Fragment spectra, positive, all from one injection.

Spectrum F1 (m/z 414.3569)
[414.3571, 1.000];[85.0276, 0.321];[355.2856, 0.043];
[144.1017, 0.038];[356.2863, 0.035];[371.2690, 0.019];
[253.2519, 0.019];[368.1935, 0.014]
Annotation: Ion formula C24H48NO4+; adduct and structure open. Class: Fatty Acyls. A better scan would help confirm this. tR 9.1 min.

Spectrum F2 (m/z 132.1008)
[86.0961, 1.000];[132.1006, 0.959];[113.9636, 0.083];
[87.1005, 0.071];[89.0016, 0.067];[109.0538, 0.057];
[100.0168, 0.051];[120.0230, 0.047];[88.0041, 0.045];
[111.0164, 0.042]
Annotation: Losses from the precursor: CH2O2 to 86.0961. [M+H]+ of C6H13NO2; a weak lead is Leucine, CC(C)CC(N)C(=O)O or something close to it. Class: Carboxylic acids and derivatives. A better scan would help confirm this. tR 9.1 min.
Chance of each structure for C6H13NO2 [M+H]+: Leucine, CC(C)CC(N)C(=O)O: 52% | Isoleucine, CCC(C)C(N)C(=O)O: 6% | none of these: 42%

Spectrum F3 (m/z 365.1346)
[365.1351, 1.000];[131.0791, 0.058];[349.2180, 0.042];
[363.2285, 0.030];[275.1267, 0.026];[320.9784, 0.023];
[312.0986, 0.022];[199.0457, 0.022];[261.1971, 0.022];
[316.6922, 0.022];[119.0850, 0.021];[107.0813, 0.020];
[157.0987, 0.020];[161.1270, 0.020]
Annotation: Ion formula C20H22NaO5+; adduct and structure open. This ion alone may not settle the call. tR 8.8 min.

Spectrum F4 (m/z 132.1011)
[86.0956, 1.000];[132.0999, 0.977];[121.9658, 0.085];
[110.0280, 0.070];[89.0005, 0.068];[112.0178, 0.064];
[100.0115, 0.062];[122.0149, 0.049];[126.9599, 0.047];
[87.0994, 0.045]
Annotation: Losses from the precursor: CH2O2 to 86.0956. [M+H]+ of C6H13NO2; a weak lead is Leucine, CC(C)CC(N)C(=O)O or something close to it. Class: Carboxylic acids and derivatives. A better scan would help confirm this. tR 9.0 min.
Chance of each structure for C6H13NO2 [M+H]+: Leucine, CC(C)CC(N)C(=O)O: 59% | Isoleucine, CCC(C)C(N)C(=O)O: 5% | none of these: 36%

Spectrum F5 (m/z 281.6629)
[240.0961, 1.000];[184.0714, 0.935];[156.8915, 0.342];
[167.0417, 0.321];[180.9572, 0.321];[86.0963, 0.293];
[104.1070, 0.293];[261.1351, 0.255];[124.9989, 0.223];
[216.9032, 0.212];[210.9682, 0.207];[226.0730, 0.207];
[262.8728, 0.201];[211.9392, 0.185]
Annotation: No annotation. tR 9.1 min.

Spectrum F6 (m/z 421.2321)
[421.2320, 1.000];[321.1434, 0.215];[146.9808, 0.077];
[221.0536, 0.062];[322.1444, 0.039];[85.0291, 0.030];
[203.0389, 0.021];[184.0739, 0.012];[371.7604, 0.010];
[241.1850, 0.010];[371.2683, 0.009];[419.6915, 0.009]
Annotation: Assigned ions: 321.1434 C12H27NaO6P+, 221.0536 C6H15NaO5P+, 146.9808 C2H5NaO4P+. [M+Na]+ of C18H39O7P; best candidate, uncertain: Tri(butoxyethyl)phosphate, CCCCOCCOP(=O)(OCCOCCCC)OCCOCCCC. Class: Organic phosphoric acids and derivatives. tR 8.8 min.
Chance of each structure for C18H39O7P [M+Na]+: Tri(butoxyethyl)phosphate, CCCCOCCOP(=O)(OCCOCCCC)OCCOCCCC: 79% | none of these: 21%

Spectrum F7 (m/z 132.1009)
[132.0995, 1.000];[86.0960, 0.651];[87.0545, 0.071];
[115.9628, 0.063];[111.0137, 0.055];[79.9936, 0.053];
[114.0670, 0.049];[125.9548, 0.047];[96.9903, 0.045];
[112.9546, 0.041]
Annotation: Losses from the precursor: CH2O2 to 86.0960. Small ions: 87.0545 C3H7N2O+, 86.0960 C5H12N+. Often a marker: 86.0960 (leucine or isoleucine immonium); isomers are possible. Formula candidates: C6H14NO2+ 0.23. tR 9.1 min.

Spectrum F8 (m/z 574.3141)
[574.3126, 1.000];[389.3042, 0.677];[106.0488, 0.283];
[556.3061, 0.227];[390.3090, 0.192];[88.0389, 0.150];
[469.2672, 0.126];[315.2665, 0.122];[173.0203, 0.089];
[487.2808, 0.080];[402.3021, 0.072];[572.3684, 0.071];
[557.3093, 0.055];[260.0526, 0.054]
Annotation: Assigned ions: 389.3042 C25H41O3+, 106.0488 C3H8NO3+. A weak lead: LPS 22:4, C28H48NO9P, [M+H]+. tR 8.9 min.

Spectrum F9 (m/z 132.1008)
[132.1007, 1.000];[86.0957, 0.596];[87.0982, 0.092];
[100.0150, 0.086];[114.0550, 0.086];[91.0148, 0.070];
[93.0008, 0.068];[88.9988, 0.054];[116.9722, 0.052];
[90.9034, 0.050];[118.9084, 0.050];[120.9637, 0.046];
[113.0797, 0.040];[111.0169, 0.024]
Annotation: Losses from the precursor: CH2O2 to 86.0957. C6H14NO2+; most likely C6H13NO2 as [M+H]+. No structure assigned. Class: Carboxylic acids and derivatives. tR 9.0 min.

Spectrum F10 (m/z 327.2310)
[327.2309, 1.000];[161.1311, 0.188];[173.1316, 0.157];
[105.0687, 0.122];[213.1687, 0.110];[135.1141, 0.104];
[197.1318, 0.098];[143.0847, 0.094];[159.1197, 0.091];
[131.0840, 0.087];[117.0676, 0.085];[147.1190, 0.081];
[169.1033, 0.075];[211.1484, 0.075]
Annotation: Peaks explained: 197.1318 C15H17+, 173.1316 C13H17+, 161.1311 C12H17+, 105.0687 C8H9+. Ion formula C22H31O2+; adduct and structure open. tR 8.8 min.

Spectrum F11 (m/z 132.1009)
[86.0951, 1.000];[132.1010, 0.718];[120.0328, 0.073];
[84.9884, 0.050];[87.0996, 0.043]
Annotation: Losses from the precursor: CH2O2 to 86.0951. [M+H]+ of C6H13NO2; a weak lead is Leucine, CC(C)CC(N)C(=O)O or something close to it. Class: Carboxylic acids and derivatives. tR 9.1 min.
Chance of each structure for C6H13NO2 [M+H]+: Leucine, CC(C)CC(N)C(=O)O: 51% | Isoleucine, CCC(C)C(N)C(=O)O: 7% | none of these: 42%

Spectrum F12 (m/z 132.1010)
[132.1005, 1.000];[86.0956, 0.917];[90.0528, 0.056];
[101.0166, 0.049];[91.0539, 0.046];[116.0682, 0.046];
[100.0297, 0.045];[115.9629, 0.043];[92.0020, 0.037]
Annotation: Losses from the precursor: CH2O2 to 86.0956. [M+H]+ of C6H13NO2; a weak lead is Leucine, CC(C)CC(N)C(=O)O or something close to it. Class: Carboxylic acids and derivatives. A better scan would help confirm this. tR 8.8 min.
Chance of each structure for C6H13NO2 [M+H]+: Leucine, CC(C)CC(N)C(=O)O: 59% | Isoleucine, CCC(C)C(N)C(=O)O: 5% | none of these: 36%

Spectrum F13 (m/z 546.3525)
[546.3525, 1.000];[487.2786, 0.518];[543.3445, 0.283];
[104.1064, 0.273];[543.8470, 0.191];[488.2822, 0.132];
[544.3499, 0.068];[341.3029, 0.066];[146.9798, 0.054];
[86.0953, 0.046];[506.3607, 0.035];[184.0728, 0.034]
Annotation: Losses from the precursor: C3H9N to 487.2786. Assigned ions: 487.2786 C23H45NaO7P+, 104.1064 C5H14NO+. Probably LPC 18:0, C26H54NO7P, as [M+Na]+. tR 9.2 min.

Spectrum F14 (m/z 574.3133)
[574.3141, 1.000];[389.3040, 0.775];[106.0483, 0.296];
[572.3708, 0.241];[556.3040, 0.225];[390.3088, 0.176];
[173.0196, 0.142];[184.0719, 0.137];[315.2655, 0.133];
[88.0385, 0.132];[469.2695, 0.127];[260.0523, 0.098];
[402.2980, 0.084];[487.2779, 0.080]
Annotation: Fragments: 389.3040 C25H41O3+, 173.0196 C3H10O6P+, 106.0483 C3H8NO3+. A weak lead: LPS 22:4, C28H48NO9P, [M+H]+. tR 8.8 min.

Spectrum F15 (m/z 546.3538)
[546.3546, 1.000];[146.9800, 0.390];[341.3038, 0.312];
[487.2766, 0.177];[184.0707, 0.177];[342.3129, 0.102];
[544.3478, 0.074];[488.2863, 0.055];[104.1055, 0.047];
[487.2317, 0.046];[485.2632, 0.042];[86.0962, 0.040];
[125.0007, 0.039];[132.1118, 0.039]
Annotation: Losses from the precursor: C3H9N to 487.2766. Best ion formula, uncertain: C28H53NO7P+. Class: Glycerophospholipids. tR 9.1 min.

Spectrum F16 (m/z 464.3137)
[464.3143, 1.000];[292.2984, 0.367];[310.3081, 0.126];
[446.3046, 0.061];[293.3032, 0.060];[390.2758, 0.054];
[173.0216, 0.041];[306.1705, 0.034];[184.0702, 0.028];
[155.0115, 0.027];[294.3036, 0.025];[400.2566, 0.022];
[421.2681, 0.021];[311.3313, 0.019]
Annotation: Formula candidates: C30H42NO3+ 0.86. Under C30H42NO3+: fragment formulas: 446.3046 C30H40NO2+, 421.2681 C28H37O3+, 390.2758 C27H36NO+. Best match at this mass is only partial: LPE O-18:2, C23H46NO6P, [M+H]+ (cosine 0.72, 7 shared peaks). tR 8.8 min.

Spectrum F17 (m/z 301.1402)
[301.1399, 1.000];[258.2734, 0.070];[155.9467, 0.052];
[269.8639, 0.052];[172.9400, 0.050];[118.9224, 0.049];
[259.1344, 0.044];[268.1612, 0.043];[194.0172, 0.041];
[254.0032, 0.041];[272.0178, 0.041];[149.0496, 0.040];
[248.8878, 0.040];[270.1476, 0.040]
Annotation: Ion formula C16H22NaO4+; adduct and structure open. This ion alone may not settle the call. tR 9.0 min.

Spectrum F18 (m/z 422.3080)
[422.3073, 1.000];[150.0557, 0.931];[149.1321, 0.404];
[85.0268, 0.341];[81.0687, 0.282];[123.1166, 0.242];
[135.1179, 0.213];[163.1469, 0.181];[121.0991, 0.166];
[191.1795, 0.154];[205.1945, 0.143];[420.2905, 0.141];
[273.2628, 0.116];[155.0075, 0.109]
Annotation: Small ions: 163.1469 C12H19+, 149.1321 C11H17+, 123.1166 C9H15+, 81.0687 C6H9+. tR 9.2 min.

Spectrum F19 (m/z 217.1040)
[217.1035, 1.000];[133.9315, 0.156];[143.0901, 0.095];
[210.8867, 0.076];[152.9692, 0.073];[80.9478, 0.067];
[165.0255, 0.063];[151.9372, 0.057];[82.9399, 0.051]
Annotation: Reads as inorganic or metal-containing ion. A better scan would help confirm this. tR 9.1 min.

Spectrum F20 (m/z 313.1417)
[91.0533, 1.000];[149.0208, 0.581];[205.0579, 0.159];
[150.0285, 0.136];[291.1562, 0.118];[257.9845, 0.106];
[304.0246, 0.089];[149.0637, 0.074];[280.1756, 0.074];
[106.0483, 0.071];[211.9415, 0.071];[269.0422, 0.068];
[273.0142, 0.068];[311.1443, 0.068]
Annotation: [M+H]+ of C19H20O4; a weak lead is Benzyl butyl phthalate, CCCCOC(=O)c1ccccc1C(=O)OCc1ccccc1 or something close to it. Some main peaks are unassigned, so the spectrum may be mixed. tR 8.9 min.

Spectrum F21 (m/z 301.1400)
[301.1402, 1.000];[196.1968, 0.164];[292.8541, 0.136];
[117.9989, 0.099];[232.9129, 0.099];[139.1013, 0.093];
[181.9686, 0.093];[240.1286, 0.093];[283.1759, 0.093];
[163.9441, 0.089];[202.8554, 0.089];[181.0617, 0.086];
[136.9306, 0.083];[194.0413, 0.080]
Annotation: Ion formula C16H22NaO4+; adduct and structure open. This ion alone may not settle the call. tR 9.0 min.

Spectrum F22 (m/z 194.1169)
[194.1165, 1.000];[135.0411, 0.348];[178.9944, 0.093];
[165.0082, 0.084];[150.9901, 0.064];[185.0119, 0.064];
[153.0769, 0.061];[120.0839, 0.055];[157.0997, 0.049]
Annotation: C11H16NO2+; most likely C11H15NO2 as [M+H]+. No structure assigned. tR 9.0 min.

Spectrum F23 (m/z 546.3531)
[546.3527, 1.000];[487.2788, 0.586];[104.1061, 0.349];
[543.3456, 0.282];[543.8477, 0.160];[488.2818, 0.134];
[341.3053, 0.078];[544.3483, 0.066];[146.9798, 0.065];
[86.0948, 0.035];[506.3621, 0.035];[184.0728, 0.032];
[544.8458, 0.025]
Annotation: Losses from the precursor: C3H9N to 487.2788. Assigned ions: 487.2788 C23H45NaO7P+, 146.9798 C2H5NaO4P+, 104.1061 C5H14NO+, 86.0948 C5H12N+. Probably LPC 18:0, C26H54NO7P, as [M+Na]+. tR 9.2 min.

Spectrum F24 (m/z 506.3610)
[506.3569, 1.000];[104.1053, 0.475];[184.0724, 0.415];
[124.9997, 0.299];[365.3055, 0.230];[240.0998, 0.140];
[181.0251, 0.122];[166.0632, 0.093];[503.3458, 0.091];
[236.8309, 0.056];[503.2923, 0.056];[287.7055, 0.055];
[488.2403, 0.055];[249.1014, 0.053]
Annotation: Assigned ions: 184.0724 C5H15NO4P+, 124.9997 C2H6O4P+, 104.1053 C5H14NO+. A weak lead: LPC O-18:2, C26H52NO6P, [M+H]+. tR 8.9 min.

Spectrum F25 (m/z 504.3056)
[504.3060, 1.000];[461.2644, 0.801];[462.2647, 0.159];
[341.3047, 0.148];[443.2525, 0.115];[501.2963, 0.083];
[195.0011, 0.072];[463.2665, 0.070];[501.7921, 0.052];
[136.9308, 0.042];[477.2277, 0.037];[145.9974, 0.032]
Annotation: Ion formula C23H48NNaO7P+; adduct and structure open. A better scan would help confirm this. tR 9.2 min.

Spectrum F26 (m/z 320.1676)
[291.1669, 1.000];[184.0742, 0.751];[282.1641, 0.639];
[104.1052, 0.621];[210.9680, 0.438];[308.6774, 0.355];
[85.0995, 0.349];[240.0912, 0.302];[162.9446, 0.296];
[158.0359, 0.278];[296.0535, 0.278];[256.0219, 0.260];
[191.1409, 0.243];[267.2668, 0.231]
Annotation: Small ions: 104.1052 C5H14NO+, 85.0995 C6H13+. Often a marker: 104.1052 (choline); isomers are possible. tR 9.2 min.

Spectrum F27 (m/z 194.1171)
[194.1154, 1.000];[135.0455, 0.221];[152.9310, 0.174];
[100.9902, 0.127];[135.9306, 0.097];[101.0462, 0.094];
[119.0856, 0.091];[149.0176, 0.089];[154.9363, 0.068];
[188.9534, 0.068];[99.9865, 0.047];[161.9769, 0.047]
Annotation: Losses from the precursor: C2H5NO2 to 119.0856. C11H16NO2+; most likely C11H15NO2 as [M+H]+. No structure assigned. tR 9.0 min.

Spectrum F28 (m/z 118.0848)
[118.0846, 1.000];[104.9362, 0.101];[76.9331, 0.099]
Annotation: Reads as inorganic or metal-containing ion. A better scan would help confirm this. tR 9.2 min.

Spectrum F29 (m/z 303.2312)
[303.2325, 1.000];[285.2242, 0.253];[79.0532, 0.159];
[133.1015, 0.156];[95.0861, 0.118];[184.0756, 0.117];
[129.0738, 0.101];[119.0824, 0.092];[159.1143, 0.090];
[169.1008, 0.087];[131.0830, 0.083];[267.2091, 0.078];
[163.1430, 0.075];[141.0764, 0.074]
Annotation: Losses from the precursor: 2 H2O to 267.2091. Small ions: 95.0861 C7H11+, 79.0532 C6H7+. tR 8.8 min.

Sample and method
Source: Mus musculus
Instrument: maXis
Health: autism spectrum disorder model
Data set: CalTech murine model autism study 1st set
